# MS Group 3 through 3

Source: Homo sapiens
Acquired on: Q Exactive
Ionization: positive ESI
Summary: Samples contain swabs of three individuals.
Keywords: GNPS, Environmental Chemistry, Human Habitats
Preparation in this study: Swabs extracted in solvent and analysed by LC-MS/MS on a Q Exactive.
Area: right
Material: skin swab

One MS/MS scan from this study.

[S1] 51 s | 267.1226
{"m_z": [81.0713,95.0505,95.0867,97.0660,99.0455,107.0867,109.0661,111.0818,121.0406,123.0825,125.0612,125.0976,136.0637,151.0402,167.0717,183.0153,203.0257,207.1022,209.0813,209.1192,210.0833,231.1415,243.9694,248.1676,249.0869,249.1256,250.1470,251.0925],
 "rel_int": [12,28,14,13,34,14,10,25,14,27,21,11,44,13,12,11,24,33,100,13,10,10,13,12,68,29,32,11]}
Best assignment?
Mass differences fit C2H4O2 to 207.1022.
